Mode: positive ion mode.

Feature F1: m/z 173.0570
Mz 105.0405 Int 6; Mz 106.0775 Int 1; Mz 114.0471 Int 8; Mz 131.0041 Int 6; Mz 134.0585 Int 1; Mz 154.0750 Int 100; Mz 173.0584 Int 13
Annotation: Best ion formula, uncertain: C6H14KO3+. Another ion of the same compound would help confirm this. Much of the strong signal is not assigned to this ion. Observed at 60 s.

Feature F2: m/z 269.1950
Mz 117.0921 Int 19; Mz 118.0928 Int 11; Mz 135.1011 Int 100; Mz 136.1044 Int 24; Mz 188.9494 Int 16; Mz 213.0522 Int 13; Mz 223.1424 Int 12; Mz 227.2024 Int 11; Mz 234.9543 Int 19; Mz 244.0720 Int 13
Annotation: Ion formula C12H29O6+; adduct and structure open. This scan alone may not settle the call. Much of the strong signal is not assigned to this ion. Observed at 128 s.

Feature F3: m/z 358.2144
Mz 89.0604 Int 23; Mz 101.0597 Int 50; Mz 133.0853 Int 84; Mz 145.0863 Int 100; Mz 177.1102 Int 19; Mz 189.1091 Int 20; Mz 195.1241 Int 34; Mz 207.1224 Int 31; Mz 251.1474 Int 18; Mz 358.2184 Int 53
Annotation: Best ion formula, uncertain: C15H33O9+. What was isolated is the M+1 isotope of that ion. (p = 0.72). Observed at 129 s.

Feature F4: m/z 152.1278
Mz 89.0604 Int 18 [C4H9O2+ (C2H9NO lost)]; Mz 105.0382 Int 23; Mz 106.9806 Int 10; Mz 114.0485 Int 12; Mz 117.0908 Int 79 [C6H13O2+ (H2O + NH3 lost)]; Mz 129.0305 Int 16; Mz 131.8875 Int 10; Mz 135.1009 Int 100 [C6H15O3+ (NH3 lost)]; Mz 135.1365 Int 10; Mz 152.1252 Int 21
Annotation: C6H18NO3+; most likely C6H14O3 as [M+NH4]+. No structure assigned. Likely class: Organooxygen compounds. (p = 0.78). Observed at 136 s.
Ranked candidates for C6H14O3 [M+NH4]+: 0.17 1,1'-oxydi-2-propanol, CC(O)COCC(C)O; 0.12 poly(propylene glycol) macromolecule, CC(O)COC(C)CO; 0.07 3-(3-hydroxypropoxy)propan-1-ol, OCCCOCCCO; 0.64 something else

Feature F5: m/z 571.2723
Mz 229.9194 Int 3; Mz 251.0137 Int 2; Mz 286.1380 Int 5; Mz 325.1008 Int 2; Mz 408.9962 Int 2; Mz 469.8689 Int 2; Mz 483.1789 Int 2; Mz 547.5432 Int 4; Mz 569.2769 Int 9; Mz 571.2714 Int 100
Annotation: Best ion formula, uncertain: C23H48KO13+. Another ion of the same compound would help confirm this. Observed at 161 s.

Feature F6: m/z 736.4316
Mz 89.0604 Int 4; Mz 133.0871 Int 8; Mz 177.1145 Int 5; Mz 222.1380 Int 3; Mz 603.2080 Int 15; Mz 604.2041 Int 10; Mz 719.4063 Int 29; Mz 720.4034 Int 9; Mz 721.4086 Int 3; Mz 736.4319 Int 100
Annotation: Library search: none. Formula: undetermined. Losses from the precursor: NH3 to 719.4063. Low-mass fragments fit 89.0604 C4H9O2+. Observed at 184 s.

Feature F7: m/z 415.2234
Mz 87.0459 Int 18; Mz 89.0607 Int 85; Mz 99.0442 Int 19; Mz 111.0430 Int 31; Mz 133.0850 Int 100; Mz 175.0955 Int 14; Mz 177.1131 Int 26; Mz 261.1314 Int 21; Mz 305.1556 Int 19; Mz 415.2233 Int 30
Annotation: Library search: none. Formula: undetermined. Low-mass fragments fit 89.0607 C4H9O2+, 87.0459 C4H7O2+. Commonly read as 89.0607 (polyethylene glycol unit), though other structures fit. Observed at 191 s.

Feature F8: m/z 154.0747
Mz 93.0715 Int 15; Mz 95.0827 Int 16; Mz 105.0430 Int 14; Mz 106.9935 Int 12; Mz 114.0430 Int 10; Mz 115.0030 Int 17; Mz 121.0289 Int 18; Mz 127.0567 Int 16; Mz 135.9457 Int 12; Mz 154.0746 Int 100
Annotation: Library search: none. Formula: undetermined. Observed at 225 s.

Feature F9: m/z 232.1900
Mz 106.0860 Int 15 [C4H12NO2+]; Mz 170.1529 Int 100 [C10H20NO+ (C2H6O2 lost)]; Mz 171.1570 Int 10; Mz 214.1806 Int 1; Mz 232.1910 Int 42 [precursor]
Annotation: C12H26NO3+; most likely C12H25NO3 as [M+H]+. No structure assigned. (p = 0.83). Observed at 226 s.
Ranked candidates for C12H25NO3 [M+H]+: 0.48 N-[2-(2-hydroxyethoxy)ethyl]octanamide, CCCCCCCC(=O)NCCOCCO; 0.06 N-[2-(2-hydroxyethoxy)ethyl]-4-methylheptanamide, CCCC(C)CCC(=O)NCCOCCO; 0.05 N-[2-(2-hydroxyethoxy)ethyl]-2-methylheptanamide, CCCCCC(C)C(=O)NCCOCCO; 0.41 something else

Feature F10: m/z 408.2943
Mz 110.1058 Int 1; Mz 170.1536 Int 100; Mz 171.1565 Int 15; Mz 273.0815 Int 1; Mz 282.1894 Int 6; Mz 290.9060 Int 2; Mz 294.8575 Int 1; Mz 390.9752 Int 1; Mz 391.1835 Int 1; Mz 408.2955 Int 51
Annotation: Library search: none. Tentative formulas, best first: C20H42NO7+ 0.17. Observed at 245 s.

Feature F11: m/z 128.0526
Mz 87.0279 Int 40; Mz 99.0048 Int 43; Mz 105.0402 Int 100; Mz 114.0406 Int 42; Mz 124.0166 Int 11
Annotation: Best ion formula, uncertain: C6H10NS+. Much of the strong signal is not assigned to this ion. Observed at 290 s.

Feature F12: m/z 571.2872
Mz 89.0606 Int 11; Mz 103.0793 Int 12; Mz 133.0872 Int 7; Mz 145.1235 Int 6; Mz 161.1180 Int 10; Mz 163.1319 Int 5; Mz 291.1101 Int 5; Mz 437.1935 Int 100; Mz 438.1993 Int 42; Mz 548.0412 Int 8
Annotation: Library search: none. Formula: undetermined. Low-mass fragments fit 163.1319 C8H19O3+, 89.0606 C4H9O2+. Observed at 314 s.

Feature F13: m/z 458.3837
Mz 133.0845 Int 20; Mz 175.1549 Int 12; Mz 283.2632 Int 16 [C18H35O2+]; Mz 308.2918 Int 100 [C20H38NO+]; Mz 309.2911 Int 26; Mz 401.2882 Int 21; Mz 413.7721 Int 17; Mz 437.2325 Int 13; Mz 448.2898 Int 17; Mz 458.3811 Int 23 [precursor]
Annotation: Best ion formula, uncertain: C26H52NO5+. (p = 0.57). Observed at 419 s.

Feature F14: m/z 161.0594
Mz 90.0426 Int 2; Mz 103.0569 Int 3; Mz 118.0398 Int 4; Mz 133.0647 Int 21 [C9H9O+ (CO lost)]; Mz 134.0717 Int 3; Mz 161.0591 Int 100 [precursor]
Annotation: C10H9O2+; most likely C10H10O3 as [M+H-H2O]+. No structure assigned. (p = 0.81). Observed at 430 s.
Ranked candidates for C10H10O3 [M+H-H2O]+: 0.10 3-Methoxycinnamic acid, COc1cccc(C=CC(=O)O)c1; 0.90 something else

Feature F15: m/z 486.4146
Mz 170.1536 Int 81 [C10H20NO+]; Mz 198.1842 Int 85 [C12H24NO+]; Mz 226.2163 Int 32 [C14H28NO+]; Mz 227.2014 Int 21 [C14H27O2+]; Mz 254.2474 Int 100 [C16H32NO+]; Mz 276.2165 Int 28 [C14H30NO4+]; Mz 304.2489 Int 25 [C16H34NO4+]; Mz 360.3129 Int 19 [C20H42NO4+]; Mz 483.3622 Int 35; Mz 486.4189 Int 46 [precursor]
Annotation: Best ion formula, uncertain: C28H56NO5+. (p = 0.61). Observed at 490 s.

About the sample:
Source: Homo sapiens
Mass spectrometer: maXis
Extract: ethanol-water 1:1
Clinical group: healthy
Material: facial skin swab
Method: C18 reverse phase, ESI positive, maXis
Study: Shiseido skin samples
